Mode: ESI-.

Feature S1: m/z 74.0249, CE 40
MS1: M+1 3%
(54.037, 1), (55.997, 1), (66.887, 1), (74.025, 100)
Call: The ion is C2H4NO2-. Possibly formed in the source. Observed at 10.6 min.

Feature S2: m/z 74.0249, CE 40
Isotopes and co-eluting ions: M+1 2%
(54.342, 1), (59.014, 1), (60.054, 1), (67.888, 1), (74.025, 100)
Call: The ion is C2H4NO2-. Possibly formed in the source. Observed at 10.7 min.

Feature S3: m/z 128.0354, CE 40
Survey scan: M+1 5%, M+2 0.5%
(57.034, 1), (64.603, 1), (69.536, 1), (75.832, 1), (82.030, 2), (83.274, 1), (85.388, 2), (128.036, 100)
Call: The ion is C5H6NO3-. Observed at 11.4 min.

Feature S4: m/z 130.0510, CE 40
(65.994, 17), (88.041, 100) (C3H6NO2- loss of C2H2O), (117.877, 23), (122.878, 18), (130.051, 35) (C5H8NO3- (precursor))
Call: Best ion formula, uncertain: C5H8NO3-. The spectrum may be mixed. Observed at 11.0 min.

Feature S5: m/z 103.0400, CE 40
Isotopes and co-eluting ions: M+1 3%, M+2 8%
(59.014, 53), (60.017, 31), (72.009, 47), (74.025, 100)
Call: Ion C4H7O3-, likely [M-H]- of C4H8O3; structure open. Much of the strong signal is not assigned to this ion. Observed at 11.1 min.

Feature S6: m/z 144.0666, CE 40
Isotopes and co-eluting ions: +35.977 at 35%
(59.014, 12) (C2H3O2- loss of C4H7NO), (61.988, 100), (74.025, 6) (C2H4NO2- loss of C4H6O), (87.009, 9) (C3H3O3- loss of C3H7N), (102.056, 19) (C4H8NO2- loss of C2H2O), (128.036, 10) (C5H6NO3- loss of CH4), (129.019, 7)
Call: Best ion formula, uncertain: C6H10NO3-. Observed at 10.9 min.

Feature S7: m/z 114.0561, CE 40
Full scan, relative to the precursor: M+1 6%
(63.002, 1), (66.035, 2) (C4H4N- loss of CH4O2), (71.014, 2) (C3H3O2- loss of C2H5N), (90.107, 1), (114.056, 100) (C5H8NO2- (precursor))
Call: Ion C5H8NO2-, likely [M-H]- of C5H9NO2; structure open. Observed at 11.1 min.

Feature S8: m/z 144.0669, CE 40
(57.034, 5) (C3H5O- loss of C3H5NO2), (59.014, 14) (C2H3O2- loss of C4H7NO), (61.988, 100), (74.025, 7) (C2H4NO2- loss of C4H6O), (85.030, 6) (C4H5O2- loss of C2H5NO), (87.009, 6) (C3H3O3- loss of C3H7N), (102.056, 25) (C4H8NO2- loss of C2H2O), (128.036, 14) (C5H6NO3- loss of CH4)
Call: Best ion formula, uncertain: C6H10NO3-. The spectrum may be mixed. Observed at 11.3 min.

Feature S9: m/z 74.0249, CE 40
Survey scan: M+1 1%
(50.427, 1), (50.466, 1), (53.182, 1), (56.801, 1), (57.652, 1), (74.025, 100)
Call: Best ion formula, uncertain: C2H4NO2-. Possibly formed in the source. Observed at 11.3 min.

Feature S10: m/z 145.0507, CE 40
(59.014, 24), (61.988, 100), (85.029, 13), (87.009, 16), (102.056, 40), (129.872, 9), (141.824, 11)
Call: Small ions: 87.009 C3H3O3-, 85.029 C4H5O2-, 59.014 C2H3O2-. The spectrum may be mixed. Observed at 11.7 min.

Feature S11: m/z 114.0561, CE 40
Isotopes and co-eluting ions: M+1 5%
(66.035, 1) (C4H4N- loss of CH4O2), (70.932, 1), (71.014, 2) (C3H3O2- loss of C2H5N), (85.932, 1), (86.025, 1) (C3H4NO2- loss of C2H4), (86.077, 1), (114.056, 100) (C5H8NO2- (precursor))
Call: Ion C5H8NO2-, likely [M-H]- of C5H9NO2; structure open. A better scan would help confirm this. Observed at 12.2 min.

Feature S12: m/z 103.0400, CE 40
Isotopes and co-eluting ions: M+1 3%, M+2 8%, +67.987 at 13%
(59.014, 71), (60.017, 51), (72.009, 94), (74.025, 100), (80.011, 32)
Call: Ion C4H7O3-, likely [M-H]- of C4H8O3; structure open. Much of the strong signal is not assigned to this ion. Observed at 10.7 min.

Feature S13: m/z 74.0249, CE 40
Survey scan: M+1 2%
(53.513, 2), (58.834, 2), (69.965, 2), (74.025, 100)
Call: The ion is C2H4NO2-. Possibly formed in the source. Observed at 11.8 min.

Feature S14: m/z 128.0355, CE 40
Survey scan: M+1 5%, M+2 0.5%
(71.944, 1), (82.030, 2) (C4H4NO- loss of CH2O2), (128.035, 100) (C5H6NO3- (precursor))
Call: The ion is C5H6NO3-. A better scan would help confirm this. Observed at 11.0 min.

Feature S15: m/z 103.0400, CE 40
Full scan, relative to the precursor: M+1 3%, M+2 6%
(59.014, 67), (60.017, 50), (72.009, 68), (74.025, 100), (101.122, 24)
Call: Ion C4H7O3-, likely [M-H]- of C4H8O3; structure open. Much of the strong signal is not assigned to this ion. Observed at 11.8 min.

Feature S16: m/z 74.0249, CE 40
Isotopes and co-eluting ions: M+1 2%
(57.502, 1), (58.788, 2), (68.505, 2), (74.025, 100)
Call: The ion is C2H4NO2-. Possibly formed in the source. Observed at 11.6 min.

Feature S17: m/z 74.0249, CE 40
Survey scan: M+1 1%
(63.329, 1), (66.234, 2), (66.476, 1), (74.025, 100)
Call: The ion is C2H4NO2-. Possibly formed in the source. Observed at 10.9 min.

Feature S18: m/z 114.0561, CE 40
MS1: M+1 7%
(65.999, 1) (C3NO- loss of C2H8O), (71.014, 3) (C3H3O2- loss of C2H5N), (114.056, 100) (C5H8NO2- (precursor))
Call: Ion C5H8NO2-, likely [M-H]- of C5H9NO2; structure open. Observed at 11.6 min.

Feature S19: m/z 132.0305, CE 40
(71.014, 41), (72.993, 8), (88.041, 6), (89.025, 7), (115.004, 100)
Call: Losses from the precursor: NH3 to 115.004. Small ions: 115.004 C4H3O4-, 89.025 C3H5O3-, 88.041 C3H6NO2-, 72.993 C2HO3-, 71.014 C3H3O2-. The spectrum may be mixed. Observed at 12.0 min.

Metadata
Organism or sample type: Mus musculus
MS platform: Thermo Q Exactive Orbitrap
Dose: 100 mg/kg
Material: tumor interstitial fluid (pancreatic ductal adenocarcinoma)
Treatment: arginase inhibitor CB-1158
Time: 2 hours after treatment
Run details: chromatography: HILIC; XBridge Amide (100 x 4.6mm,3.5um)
Study: HPLC-MS-MS analysis amino acid levels in PDAC IF samples upon arginase inhibition
